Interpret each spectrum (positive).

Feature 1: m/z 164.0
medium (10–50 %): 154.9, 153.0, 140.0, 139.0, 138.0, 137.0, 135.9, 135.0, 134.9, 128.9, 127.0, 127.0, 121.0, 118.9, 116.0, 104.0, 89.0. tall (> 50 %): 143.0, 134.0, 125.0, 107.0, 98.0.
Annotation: Likely inorganic or metal-containing ion. Estimated probability 0.80. tR 1.8 min.

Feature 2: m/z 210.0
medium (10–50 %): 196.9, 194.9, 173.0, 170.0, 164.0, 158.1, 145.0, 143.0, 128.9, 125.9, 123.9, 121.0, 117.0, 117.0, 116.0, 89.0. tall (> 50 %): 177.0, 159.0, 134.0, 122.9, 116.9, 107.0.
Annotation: Likely inorganic or metal-containing ion. Estimated probability 0.65. tR 1.8 min.

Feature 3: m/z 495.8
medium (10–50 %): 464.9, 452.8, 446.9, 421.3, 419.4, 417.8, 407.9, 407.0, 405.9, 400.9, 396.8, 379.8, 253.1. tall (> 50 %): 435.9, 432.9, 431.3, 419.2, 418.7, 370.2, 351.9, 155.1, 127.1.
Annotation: Likely inorganic or metal-containing ion. Estimated probability 0.65. tR 1.8 min.

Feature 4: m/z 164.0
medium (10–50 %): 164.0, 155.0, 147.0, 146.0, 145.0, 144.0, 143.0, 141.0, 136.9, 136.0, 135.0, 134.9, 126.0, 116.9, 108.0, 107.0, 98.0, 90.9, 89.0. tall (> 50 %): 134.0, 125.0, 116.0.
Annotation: Likely inorganic or metal-containing ion. Estimated probability 0.80. tR 1.9 min.

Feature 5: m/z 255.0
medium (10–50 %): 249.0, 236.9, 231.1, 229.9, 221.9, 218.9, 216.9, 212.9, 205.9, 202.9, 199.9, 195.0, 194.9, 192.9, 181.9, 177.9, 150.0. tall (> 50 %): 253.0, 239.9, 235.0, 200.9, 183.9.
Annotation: Likely inorganic or metal-containing ion. Estimated probability 0.65. tR 1.9 min.

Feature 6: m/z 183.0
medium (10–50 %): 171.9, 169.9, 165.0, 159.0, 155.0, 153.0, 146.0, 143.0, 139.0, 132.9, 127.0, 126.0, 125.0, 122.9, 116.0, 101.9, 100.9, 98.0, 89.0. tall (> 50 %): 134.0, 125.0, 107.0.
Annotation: Likely inorganic or metal-containing ion. Estimated probability 0.65. tR 1.9 min.

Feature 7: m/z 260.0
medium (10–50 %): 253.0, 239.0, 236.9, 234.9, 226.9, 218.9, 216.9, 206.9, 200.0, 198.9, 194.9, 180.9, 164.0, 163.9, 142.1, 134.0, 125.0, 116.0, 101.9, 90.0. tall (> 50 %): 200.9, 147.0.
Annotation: Likely inorganic or metal-containing ion. Estimated probability 0.65. tR 1.9 min.

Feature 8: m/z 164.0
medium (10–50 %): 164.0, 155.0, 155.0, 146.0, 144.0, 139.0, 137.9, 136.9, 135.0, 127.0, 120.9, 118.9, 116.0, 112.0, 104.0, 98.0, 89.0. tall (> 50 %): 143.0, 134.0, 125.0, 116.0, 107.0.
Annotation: Likely inorganic or metal-containing ion. Estimated probability 0.80. tR 1.9 min.

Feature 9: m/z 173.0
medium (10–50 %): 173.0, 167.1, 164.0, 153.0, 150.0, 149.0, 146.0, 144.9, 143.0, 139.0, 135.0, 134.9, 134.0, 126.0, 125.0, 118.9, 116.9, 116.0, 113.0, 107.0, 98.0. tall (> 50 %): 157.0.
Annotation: Likely inorganic or metal-containing ion. Estimated probability 0.65. tR 1.9 min.

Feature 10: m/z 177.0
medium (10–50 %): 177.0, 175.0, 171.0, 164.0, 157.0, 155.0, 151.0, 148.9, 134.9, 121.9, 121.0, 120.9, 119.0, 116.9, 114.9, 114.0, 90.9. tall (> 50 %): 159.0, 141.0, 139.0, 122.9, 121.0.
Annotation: Likely inorganic or metal-containing ion. Estimated probability 0.65. tR 1.9 min.

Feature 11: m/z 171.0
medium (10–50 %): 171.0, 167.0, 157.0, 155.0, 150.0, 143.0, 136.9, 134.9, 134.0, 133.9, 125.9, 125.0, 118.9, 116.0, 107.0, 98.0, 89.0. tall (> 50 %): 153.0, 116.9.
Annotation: Likely inorganic or metal-containing ion. Estimated probability 0.65. tR 1.9 min.

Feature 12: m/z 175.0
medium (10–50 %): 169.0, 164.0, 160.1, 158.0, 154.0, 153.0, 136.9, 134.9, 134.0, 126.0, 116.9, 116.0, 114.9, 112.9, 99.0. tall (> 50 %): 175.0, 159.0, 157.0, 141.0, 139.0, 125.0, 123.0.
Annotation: Likely inorganic or metal-containing ion. Estimated probability 0.80. tR 2.0 min.

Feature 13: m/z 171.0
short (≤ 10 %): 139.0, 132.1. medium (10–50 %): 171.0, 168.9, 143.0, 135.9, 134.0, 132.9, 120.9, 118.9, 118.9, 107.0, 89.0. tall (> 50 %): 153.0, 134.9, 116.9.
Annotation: Likely inorganic or metal-containing ion. Estimated probability 0.80. tR 2.0 min.

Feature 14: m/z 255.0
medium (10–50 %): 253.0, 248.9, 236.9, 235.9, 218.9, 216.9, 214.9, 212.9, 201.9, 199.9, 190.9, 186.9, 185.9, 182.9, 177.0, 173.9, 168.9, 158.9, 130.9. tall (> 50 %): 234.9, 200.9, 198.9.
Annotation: Likely inorganic or metal-containing ion. Estimated probability 0.65. tR 2.1 min.

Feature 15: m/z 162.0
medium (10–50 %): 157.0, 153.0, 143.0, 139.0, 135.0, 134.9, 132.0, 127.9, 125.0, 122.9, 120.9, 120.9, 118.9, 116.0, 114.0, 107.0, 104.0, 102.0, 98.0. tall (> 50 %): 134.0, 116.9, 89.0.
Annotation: Likely inorganic or metal-containing ion. Estimated probability 0.80. tR 2.1 min.

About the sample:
Source: Homo sapiens
Acquired on: maXis
Preparation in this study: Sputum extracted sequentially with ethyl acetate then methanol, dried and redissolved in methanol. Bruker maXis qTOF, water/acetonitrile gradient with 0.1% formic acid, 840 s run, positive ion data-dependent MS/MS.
Clinical group: cystic fibrosis
Extract: ethyl acetate then methanol
Method: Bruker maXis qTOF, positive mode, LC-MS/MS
Material: sputum
Study: CF Sputum Samples Exacerbation Longitudinal
